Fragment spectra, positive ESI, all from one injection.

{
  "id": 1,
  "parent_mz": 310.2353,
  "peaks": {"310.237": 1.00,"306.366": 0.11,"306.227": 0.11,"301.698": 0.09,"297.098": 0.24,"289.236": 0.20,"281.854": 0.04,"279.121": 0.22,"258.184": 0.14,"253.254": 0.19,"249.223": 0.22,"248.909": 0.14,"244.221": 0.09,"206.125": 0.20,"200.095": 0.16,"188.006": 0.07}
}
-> Ion formula probably C16H33NNaO3+. Another ion of the same compound would help confirm this. Observed at 267 s.

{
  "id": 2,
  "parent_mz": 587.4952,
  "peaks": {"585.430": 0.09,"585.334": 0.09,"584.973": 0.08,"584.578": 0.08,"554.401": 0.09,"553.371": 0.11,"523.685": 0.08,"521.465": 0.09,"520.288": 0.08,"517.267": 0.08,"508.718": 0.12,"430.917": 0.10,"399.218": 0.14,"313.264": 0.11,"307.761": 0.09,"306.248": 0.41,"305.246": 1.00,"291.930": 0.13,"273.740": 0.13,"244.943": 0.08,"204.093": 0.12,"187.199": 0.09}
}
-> Ion formula probably C36H68NaO4+. Another ion of the same compound would help confirm this. Observed at 518 s.

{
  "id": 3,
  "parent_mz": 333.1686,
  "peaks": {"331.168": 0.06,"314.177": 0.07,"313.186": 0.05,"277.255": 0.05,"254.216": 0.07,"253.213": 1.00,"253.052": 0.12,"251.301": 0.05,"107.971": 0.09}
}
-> Tentatively C12-ae1s (tentative), CCCCCCCCCCCCOCCOS(=O)(=O)O or a related isomer (C14H30O5S, [M+Na]+). Observed at 363 s.
Peaks:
- m/z 253.213 C14H30NaO2+ (SO3 lost)

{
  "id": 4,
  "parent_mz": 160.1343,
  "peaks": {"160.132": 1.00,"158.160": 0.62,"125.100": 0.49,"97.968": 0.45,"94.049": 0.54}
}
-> Ion formula probably C8H18NO2+. This scan alone may not settle the call. Much of the strong signal is not assigned to this ion. Observed at 142 s.

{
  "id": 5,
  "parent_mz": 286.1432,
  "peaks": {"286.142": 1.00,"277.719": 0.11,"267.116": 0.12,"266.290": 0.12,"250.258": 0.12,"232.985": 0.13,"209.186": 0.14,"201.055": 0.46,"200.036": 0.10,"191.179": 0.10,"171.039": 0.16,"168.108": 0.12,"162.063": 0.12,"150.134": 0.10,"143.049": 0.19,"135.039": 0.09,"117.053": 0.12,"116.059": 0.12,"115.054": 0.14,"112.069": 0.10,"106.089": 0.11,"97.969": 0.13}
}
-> [M+H]+ of C17H19NO3; best candidate, uncertain: Piperine, O=C(C=CC=Cc1ccc2c(c1)OCO2)N1CCCCC1. Observed at 311 s.

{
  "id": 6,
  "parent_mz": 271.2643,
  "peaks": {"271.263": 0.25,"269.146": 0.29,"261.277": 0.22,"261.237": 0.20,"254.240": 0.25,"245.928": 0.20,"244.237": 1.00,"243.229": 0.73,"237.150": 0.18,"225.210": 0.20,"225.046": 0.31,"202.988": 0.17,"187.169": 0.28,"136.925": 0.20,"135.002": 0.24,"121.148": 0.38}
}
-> Ion formula probably C17H35O2+. This scan alone may not settle the call. Much of the strong signal is not assigned to this ion. Observed at 528 s.

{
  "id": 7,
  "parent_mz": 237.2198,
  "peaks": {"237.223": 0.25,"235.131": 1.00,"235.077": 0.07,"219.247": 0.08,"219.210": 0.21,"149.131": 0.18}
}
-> Ion formula probably C16H29O+. Observed at 519 s.

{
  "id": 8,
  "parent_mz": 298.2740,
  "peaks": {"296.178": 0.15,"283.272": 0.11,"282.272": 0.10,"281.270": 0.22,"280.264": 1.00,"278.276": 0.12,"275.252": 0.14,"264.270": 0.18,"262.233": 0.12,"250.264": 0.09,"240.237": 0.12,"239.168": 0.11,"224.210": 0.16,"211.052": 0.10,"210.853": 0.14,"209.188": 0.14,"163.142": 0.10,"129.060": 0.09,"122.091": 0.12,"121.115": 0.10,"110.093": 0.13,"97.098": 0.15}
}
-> The ion is C18H36NO2+. Observed at 316 s.

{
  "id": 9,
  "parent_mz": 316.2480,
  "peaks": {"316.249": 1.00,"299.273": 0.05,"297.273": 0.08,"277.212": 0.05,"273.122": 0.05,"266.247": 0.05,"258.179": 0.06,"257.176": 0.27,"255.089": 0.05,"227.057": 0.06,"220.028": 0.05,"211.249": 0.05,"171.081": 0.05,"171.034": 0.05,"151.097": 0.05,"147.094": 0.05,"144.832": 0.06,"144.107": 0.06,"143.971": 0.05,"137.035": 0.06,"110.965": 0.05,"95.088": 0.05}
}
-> Ion formula probably C17H34NO4+. Observed at 271 s.

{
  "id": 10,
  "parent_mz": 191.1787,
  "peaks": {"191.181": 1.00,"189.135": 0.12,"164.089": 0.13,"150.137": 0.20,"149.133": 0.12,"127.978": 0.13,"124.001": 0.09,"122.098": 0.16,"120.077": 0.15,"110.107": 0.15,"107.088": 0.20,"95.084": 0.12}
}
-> Ion formula probably C14H23+. Another ion of the same compound would help confirm this. Observed at 404 s.

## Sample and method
Organism or sample type: Homo sapiens
Mass spectrometer: maXis
Preparation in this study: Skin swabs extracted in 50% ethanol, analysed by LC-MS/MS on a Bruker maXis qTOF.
Study design: Skin swab samples were collected from 17 facial spots of one volunteer every day for 10 days to map the skin surface chemistry over time. Beauty products used by the subject were also analysed to relate skin molecules to product exposure.
Time: day 10
Material: facial skin swab
Title: 3D molecular analysis of skin surface Time Course -man-Face. MS/MS Data
